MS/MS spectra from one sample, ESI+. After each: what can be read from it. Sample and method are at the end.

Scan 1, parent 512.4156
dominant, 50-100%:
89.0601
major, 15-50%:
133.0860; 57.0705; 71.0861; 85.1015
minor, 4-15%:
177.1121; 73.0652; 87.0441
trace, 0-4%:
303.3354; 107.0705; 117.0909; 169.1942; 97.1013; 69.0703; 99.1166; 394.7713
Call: [M+NH4]+ of C26H54O8; a weak lead is Dodecylheptaglycol, CCCCCCCCCCCCOCCOCCOCCOCCOCCOCCOCCO or something close to it. Confidence 0.53. RT 344 s.
Ranked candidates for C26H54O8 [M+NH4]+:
Dodecylheptaglycol, CCCCCCCCCCCCOCCOCCOCCOCCOCCOCCOCCO: 0.53
other: 0.47
Peak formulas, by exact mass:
177.1121 C8H17O4+
133.0860 C6H13O3+
89.0601 C4H9O2+
87.0441 C4H7O2+
85.1015 C6H13+
73.0652 C4H9O+
71.0861 C5H11+
57.0705 C4H9+

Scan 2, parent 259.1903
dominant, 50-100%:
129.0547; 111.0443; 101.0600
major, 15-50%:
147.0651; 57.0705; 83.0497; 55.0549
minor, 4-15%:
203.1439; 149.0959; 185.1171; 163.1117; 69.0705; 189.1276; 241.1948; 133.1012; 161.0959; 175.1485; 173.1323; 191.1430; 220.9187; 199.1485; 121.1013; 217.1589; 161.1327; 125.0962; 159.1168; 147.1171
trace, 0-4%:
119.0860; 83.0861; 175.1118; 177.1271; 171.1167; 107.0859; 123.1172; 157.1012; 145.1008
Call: Likely Mono(2-ethylhexyl) adipate, CCCCC(CC)COC(=O)CCCCC(=O)O or a close isomer (C14H26O4, [M+H]+). Confidence 0.79. RT 337 s.
Ranked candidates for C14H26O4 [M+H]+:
Mono(2-ethylhexyl) adipate, CCCCC(CC)COC(=O)CCCCC(=O)O: 0.38
Diisobutyl adipate, CC(C)COC(=O)CCCCC(=O)OCC(C)C: 0.04
other: 0.58
Peak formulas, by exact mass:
191.1430 C13H19O+ (loss of CH8O3)
189.1276 C13H17O+ (loss of CH10O3)
185.1171 C10H17O3+ (loss of C4H10O)
175.1485 C13H19+ (loss of CH8O4)
173.1323 C13H17+ (loss of CH10O4)
163.1117 C11H15O+ (loss of C3H12O3)
161.1327 C12H17+ (loss of C2H10O4)
161.0959 C11H13O+ (loss of C3H14O3)
159.1168 C12H15+
147.1171 C11H15+
147.0651 C6H11O4+
133.1012 C10H13+
129.0547 C6H9O3+
125.0962 C8H13O+
121.1013 C9H13+
111.0443 C6H7O2+
101.0600 C5H9O2+
83.0497 C5H7O+
69.0705 C5H9+
57.0705 C4H9+
55.0549 C4H7+

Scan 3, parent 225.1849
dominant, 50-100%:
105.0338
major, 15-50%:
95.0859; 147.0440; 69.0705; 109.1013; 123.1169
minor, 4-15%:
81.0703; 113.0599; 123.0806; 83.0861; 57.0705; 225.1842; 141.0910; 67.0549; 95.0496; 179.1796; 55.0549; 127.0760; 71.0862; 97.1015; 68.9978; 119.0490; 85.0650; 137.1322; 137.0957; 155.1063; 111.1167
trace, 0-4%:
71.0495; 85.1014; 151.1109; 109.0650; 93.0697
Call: The ion is C14H25O2+. Confidence 0.99. RT 338 s.
Peak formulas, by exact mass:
225.1842 C14H25O2+ precursor
179.1796 C13H23+ (loss of CH2O2)
155.1063 C9H15O2+ (loss of C5H10)
141.0910 C8H13O2+ (loss of C6H12)
137.1322 C10H17+ (loss of C4H8O2)
137.0957 C9H13O+ (loss of C5H12O)
127.0760 C7H11O2+ (loss of C7H14)
123.1169 C9H15+
123.0806 C8H11O+
113.0599 C6H9O2+
111.1167 C8H15+
109.1013 C8H13+
97.1015 C7H13+
95.0859 C7H11+
95.0496 C6H7O+
85.0650 C5H9O+
83.0861 C6H11+
81.0703 C6H9+
71.0862 C5H11+
69.0705 C5H9+
68.9978 C3HO2+
67.0549 C5H7+
57.0705 C4H9+
55.0549 C4H7+

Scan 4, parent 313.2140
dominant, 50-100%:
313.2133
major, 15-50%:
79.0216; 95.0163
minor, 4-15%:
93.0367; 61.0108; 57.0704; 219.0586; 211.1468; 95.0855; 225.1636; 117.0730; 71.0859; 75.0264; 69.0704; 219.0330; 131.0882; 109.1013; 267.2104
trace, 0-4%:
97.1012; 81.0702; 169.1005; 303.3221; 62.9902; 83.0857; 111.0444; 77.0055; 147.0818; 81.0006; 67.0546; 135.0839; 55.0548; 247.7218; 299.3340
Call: The ion is C16H34KO3+. Another ion of the same compound would help confirm this. RT 344 s.

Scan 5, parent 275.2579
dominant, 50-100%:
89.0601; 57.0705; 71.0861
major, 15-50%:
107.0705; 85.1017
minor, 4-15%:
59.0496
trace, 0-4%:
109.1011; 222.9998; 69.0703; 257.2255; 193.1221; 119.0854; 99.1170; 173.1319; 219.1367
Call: Likely 2-(2-dodecoxyethoxy)ethanol, CCCCCCCCCCCCOCCOCCO or a close isomer (C16H34O3, [M+H]+). Confidence 0.77. RT 347 s.
Ranked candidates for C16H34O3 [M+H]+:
2-(2-dodecoxyethoxy)ethanol, CCCCCCCCCCCCOCCOCCO: 0.77
other: 0.23
Peak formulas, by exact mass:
107.0705 C4H11O3+
85.1017 C6H13+
71.0861 C5H11+
59.0496 C3H7O+
57.0705 C4H9+

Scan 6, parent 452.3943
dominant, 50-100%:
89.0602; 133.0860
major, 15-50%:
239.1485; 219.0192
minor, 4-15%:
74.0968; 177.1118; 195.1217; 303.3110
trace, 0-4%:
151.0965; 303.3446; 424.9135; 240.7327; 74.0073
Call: Likely CCCCCCCCCCCCCCOCCOCCOCCOCCOCCO or a close isomer (C24H50O6, [M+NH4]+). Confidence 0.73. RT 342 s.
Ranked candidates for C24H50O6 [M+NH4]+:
CCCCCCCCCCCCCCOCCOCCOCCOCCOCCO: 0.73
other: 0.27

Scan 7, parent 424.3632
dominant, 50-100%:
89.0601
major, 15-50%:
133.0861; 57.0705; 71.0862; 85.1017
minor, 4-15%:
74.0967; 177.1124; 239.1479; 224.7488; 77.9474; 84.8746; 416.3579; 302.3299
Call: [M+NH4]+ of C22H46O6; a weak lead is Laureth-5, CCCCCCCCCCCCOCCOCCOCCOCCOCCO or something close to it. Likely class: Organooxygen compounds. Confidence 0.67. RT 345 s.
Ranked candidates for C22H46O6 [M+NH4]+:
Laureth-5, CCCCCCCCCCCCOCCOCCOCCOCCOCCO: 0.67
CCCCCC(C)CCCCCOCCOCCOCCOCCOCCO: 0.07
CCCCCCCCC(C)CCOCCOCCOCCOCCOCCO: 0.06
CCCCCCC(C)CCCCOCCOCCOCCOCCOCCO: 0.03
other: 0.17
Peak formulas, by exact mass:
85.1017 C6H13+
71.0862 C5H11+
57.0705 C4H9+

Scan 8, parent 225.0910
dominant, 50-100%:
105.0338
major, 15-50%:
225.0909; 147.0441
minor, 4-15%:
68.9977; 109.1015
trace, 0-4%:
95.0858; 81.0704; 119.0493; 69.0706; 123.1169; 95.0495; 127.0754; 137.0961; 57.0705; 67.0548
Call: Likely Dibenzoylmethane, O=C(CC(=O)c1ccccc1)c1ccccc1 (C15H12O2, [M+H]+). Confidence 0.74. RT 336 s.
Ranked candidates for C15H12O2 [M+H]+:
Dibenzoylmethane, O=C(CC(=O)c1ccccc1)c1ccccc1: 0.74
other: 0.26
Peak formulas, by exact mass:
225.0909 C15H13O2+ precursor
147.0441 C9H7O2+ (*C(=O)CC(=O)c1ccccc1)
105.0338 C7H5O+ benzoyl
68.9977 C3HO2+

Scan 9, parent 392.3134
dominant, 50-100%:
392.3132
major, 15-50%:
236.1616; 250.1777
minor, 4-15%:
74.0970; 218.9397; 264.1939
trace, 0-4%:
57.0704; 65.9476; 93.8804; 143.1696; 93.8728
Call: By mass alone: 74.0970 C4H12N+, 57.0704 C4H9+. RT 336 s.

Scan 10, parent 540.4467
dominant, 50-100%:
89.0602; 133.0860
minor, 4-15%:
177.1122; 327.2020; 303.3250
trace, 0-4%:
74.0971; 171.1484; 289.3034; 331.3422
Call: [M+NH4]+ of C28H58O8; a weak lead is CCCCCCCCCCCCCCOCCOCCOCCOCCOCCOCCOCCO or something close to it. Confidence 0.60. RT 341 s.
Ranked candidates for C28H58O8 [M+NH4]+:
CCCCCCCCCCCCCCOCCOCCOCCOCCOCCOCCOCCO: 0.60
other: 0.40
Peak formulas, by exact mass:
327.2020 C14H31O8+

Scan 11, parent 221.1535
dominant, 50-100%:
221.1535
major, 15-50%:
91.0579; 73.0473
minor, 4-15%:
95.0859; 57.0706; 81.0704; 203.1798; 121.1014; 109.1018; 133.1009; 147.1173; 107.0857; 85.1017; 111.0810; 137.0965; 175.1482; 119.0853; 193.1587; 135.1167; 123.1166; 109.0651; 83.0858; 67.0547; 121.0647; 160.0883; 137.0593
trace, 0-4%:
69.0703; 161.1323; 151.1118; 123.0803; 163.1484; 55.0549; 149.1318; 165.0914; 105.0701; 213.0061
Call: The ion is C14H21O2+. Confidence 0.98. RT 343 s.
Peak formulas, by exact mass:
221.1535 C14H21O2+ precursor
193.1587 C13H21O+ (loss of CO)
175.1482 C13H19+ (loss of CH2O2)
165.0914 C10H13O2+ (loss of C4H8)
163.1484 C12H19+ (loss of C2H2O2)
161.1323 C12H17+ (loss of C2H4O2)
160.0883 C11H12O+•
151.1118 C10H15O+ (loss of C4H6O)
147.1173 C11H15+ (loss of C3H6O2)
137.0965 C9H13O+ (loss of C5H8O)
137.0593 C8H9O2+ (loss of C6H12)
135.1167 C10H15+ (loss of C4H6O2)
133.1009 C10H13+ (loss of C4H8O2)
123.1166 C9H15+ (loss of C5H6O2)
123.0803 C8H11O+ (loss of C6H10O)
121.1014 C9H13+
121.0647 C8H9O+
119.0853 C9H11+
111.0810 C7H11O+
109.1018 C8H13+
109.0651 C7H9O+
107.0857 C8H11+
105.0701 C8H9+
95.0859 C7H11+
85.1017 C6H13+
83.0858 C6H11+
81.0704 C6H9+
69.0703 C5H9+
67.0547 C5H7+
57.0706 C4H9+
55.0549 C4H7+

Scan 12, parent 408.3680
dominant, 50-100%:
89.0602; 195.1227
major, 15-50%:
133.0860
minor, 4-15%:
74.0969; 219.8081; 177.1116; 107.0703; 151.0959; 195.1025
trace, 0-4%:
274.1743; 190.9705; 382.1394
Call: [M+NH4]+ of C22H46O5; a weak lead is 2-[2-[2-(2-tetradecoxyethoxy)ethoxy]ethoxy]ethanol, CCCCCCCCCCCCCCOCCOCCOCCOCCO or something close to it. Confidence 0.64. RT 343 s.
Ranked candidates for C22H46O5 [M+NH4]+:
2-[2-[2-(2-tetradecoxyethoxy)ethoxy]ethoxy]ethanol, CCCCCCCCCCCCCCOCCOCCOCCOCCO: 0.64
other: 0.36
Peak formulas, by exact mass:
195.1227 C8H19O5+
151.0959 C6H15O4+
107.0703 C4H11O3+

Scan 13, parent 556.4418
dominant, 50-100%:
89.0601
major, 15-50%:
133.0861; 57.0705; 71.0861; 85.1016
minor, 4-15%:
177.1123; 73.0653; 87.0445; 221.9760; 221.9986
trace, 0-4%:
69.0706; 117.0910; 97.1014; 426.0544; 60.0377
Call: Likely Octaethylene glycol monododecyl ether, CCCCCCCCCCCCOCCOCCOCCOCCOCCOCCOCCOCCO or a close isomer (C28H58O9, [M+NH4]+). Likely class: Organooxygen compounds. Confidence 0.74. RT 344 s.
Ranked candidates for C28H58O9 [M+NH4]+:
Octaethylene glycol monododecyl ether, CCCCCCCCCCCCOCCOCCOCCOCCOCCOCCOCCOCCO: 0.74
other: 0.26
Peak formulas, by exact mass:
177.1123 C8H17O4+
133.0861 C6H13O3+
89.0601 C4H9O2+
87.0445 C4H7O2+
85.1016 C6H13+
73.0653 C4H9O+
71.0861 C5H11+
57.0705 C4H9+

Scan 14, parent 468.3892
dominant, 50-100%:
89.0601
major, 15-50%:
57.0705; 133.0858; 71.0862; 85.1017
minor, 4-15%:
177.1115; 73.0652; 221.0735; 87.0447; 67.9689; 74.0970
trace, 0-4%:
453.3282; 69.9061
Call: [M+NH4]+ of C24H50O7; a weak lead is Hexaethylene glycol monododecyl ether, CCCCCCCCCCCCOCCOCCOCCOCCOCCOCCO or something close to it. Likely class: Organooxygen compounds. Confidence 0.55. RT 344 s.
Ranked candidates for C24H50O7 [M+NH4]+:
Hexaethylene glycol monododecyl ether, CCCCCCCCCCCCOCCOCCOCCOCCOCCOCCO: 0.55
other: 0.45
Peak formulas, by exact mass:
87.0447 C4H7O2+
85.1017 C6H13+
73.0652 C4H9O+
71.0862 C5H11+
57.0705 C4H9+

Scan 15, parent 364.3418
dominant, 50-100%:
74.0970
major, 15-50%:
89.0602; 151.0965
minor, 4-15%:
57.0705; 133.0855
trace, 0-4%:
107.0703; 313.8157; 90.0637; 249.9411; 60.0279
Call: Best ion formula, uncertain: C20H46NO4+. The call may need more than this one scan. Confidence 0.63. RT 343 s.
Peak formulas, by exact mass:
151.0965 C6H15O4+
57.0705 C4H9+

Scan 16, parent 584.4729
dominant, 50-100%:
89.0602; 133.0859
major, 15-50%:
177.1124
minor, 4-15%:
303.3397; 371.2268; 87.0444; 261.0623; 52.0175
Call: [M+NH4]+ of C30H62O9; a weak lead is CCCCCCCCCCCCCCOCCOCCOCCOCCOCCOCCOCCOCCO or something close to it. Likely class: Organooxygen compounds. Confidence 0.60. RT 341 s.
Ranked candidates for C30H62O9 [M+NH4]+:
CCCCCCCCCCCCCCOCCOCCOCCOCCOCCOCCOCCOCCO: 0.60
other: 0.40
Peak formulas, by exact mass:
177.1124 C8H17O4+
133.0859 C6H13O3+
89.0602 C4H9O2+
87.0444 C4H7O2+

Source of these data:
MS platform: Q Exactive HF
Study design: Pulldown of small molecules binding E. coli CutA from cell extracts of Synechococcus elongatus delta cutA or E. coli wild type. Extracts were incubated with CutA or without protein (control), then extracted with ethyl acetate and analysed by LC-MS.
Sample: run type: pooled QC
Data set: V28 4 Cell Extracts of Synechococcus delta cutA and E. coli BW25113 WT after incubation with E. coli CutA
